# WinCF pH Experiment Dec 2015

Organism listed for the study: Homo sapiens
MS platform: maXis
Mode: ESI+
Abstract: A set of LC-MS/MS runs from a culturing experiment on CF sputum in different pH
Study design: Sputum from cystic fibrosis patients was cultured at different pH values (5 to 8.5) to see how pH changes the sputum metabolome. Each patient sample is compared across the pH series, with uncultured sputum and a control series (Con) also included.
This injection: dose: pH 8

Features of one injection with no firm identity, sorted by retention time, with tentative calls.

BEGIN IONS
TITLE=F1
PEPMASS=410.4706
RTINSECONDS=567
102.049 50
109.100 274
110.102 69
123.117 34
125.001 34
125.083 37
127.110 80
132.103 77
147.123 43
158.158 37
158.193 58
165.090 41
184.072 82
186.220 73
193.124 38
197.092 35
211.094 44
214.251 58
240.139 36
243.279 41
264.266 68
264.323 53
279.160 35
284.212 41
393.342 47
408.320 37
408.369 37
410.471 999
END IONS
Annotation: Low-mass fragments fit 147.123 C5H15N4O+, 123.117 C9H15+.

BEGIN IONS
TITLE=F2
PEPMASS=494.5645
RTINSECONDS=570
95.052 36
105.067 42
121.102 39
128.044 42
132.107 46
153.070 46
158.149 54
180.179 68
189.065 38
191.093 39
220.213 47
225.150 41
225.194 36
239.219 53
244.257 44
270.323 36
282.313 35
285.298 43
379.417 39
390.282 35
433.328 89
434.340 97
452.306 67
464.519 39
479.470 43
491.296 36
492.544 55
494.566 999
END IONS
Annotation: Best ion formula, uncertain: C34H72N+. A better scan would help confirm this.

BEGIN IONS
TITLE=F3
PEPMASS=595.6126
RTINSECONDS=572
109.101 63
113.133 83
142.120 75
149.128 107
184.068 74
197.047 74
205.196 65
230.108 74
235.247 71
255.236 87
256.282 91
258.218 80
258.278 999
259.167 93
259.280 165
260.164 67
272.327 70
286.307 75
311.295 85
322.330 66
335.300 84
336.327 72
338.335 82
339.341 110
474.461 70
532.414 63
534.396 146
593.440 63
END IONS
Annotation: Low-mass fragments fit 113.133 C8H17+, 109.101 C8H13+. Formula candidates: C38H79N2O2+ 0.11.

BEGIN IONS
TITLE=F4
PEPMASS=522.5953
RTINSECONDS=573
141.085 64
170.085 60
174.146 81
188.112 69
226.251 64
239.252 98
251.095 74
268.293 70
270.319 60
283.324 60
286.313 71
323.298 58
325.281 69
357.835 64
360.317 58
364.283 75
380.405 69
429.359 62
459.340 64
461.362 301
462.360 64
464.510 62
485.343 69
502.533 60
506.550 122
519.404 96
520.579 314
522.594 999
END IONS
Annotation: Best ion formula, uncertain: C36H76N+.

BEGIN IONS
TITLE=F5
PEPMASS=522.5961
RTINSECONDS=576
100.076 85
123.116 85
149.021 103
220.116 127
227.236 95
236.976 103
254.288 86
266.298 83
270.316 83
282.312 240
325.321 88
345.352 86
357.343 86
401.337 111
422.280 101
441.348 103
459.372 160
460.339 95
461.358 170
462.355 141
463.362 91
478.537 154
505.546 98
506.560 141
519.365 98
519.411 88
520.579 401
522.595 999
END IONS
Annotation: Best ion formula, uncertain: C36H76N+.

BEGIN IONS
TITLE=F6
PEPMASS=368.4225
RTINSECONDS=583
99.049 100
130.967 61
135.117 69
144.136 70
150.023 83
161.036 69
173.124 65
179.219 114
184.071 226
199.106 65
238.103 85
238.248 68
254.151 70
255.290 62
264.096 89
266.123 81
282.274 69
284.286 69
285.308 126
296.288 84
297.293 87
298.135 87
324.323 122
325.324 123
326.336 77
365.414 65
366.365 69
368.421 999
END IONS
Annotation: Low-mass fragments fit 135.117 C10H15+.

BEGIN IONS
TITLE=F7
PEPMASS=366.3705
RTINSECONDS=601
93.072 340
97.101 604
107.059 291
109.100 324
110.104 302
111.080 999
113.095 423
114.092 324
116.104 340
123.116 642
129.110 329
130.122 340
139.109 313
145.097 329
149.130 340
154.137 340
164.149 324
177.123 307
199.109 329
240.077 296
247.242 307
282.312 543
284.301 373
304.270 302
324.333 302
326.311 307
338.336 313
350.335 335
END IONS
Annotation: Best ion formula, uncertain: C24H48NO+. Some main peaks are unassigned, so the spectrum may be mixed.

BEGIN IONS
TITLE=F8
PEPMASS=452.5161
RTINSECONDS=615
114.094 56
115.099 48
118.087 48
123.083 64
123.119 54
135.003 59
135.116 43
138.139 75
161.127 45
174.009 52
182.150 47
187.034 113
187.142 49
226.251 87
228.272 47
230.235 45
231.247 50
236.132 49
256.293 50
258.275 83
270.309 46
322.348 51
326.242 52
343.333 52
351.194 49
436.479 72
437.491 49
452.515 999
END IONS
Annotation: Best ion formula, uncertain: C31H66N+.

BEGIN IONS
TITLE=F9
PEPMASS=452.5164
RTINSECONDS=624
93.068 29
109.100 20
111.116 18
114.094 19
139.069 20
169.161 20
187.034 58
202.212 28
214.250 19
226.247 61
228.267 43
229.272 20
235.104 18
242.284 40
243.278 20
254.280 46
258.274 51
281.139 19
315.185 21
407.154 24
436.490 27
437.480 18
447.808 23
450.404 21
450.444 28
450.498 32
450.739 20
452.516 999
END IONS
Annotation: Best ion formula, uncertain: C31H66N+.

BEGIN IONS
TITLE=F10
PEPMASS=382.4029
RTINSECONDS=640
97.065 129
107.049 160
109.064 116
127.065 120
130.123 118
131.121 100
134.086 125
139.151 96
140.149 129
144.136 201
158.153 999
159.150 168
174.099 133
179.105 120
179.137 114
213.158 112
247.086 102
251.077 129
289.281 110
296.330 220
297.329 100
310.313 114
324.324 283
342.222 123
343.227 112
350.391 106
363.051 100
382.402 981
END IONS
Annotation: Best ion formula, uncertain: C25H52NO+. A better scan would help confirm this.

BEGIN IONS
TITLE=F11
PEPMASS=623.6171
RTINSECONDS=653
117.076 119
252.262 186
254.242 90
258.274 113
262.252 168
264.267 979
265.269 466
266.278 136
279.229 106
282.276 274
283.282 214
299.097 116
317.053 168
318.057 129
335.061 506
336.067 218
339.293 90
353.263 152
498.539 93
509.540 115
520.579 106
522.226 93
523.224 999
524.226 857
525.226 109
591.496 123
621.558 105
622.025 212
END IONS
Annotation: Best ion formula, uncertain: C40H80NO3+. What was isolated is the M+1 isotope of that ion.

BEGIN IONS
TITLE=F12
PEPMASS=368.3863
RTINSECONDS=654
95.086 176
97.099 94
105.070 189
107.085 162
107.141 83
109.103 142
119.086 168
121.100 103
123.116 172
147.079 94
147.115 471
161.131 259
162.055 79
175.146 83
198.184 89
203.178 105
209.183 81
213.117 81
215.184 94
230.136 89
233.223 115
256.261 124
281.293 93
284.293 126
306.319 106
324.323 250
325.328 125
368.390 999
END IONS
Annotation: Best ion formula, uncertain: C24H50NO+.

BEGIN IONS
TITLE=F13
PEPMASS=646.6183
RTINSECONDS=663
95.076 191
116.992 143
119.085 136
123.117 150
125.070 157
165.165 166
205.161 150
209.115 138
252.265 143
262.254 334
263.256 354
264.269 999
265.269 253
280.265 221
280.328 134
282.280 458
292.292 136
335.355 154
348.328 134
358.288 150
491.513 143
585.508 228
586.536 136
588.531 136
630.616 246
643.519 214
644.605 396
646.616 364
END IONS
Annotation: Low-mass fragments fit 123.117 C9H15+, 119.085 C9H11+.

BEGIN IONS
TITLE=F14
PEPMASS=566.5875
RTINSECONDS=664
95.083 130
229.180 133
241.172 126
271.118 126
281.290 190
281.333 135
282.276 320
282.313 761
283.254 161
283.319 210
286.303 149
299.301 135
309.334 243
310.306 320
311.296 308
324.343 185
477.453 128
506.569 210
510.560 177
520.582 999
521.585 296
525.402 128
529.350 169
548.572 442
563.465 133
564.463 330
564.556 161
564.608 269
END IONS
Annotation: Best ion formula, uncertain: C37H76NO2+. A better scan would help confirm this. Some main peaks are unassigned, so the spectrum may be mixed.

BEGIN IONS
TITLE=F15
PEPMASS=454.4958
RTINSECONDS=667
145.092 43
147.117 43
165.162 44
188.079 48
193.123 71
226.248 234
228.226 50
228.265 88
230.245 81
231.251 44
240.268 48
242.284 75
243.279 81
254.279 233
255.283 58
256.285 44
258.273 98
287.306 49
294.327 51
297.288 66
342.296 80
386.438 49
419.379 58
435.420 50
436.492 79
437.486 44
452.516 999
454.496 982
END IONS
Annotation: Ion formula C30H64NO+; adduct and structure open. A better scan would help confirm this. Some main peaks are unassigned, so the spectrum may be mixed.
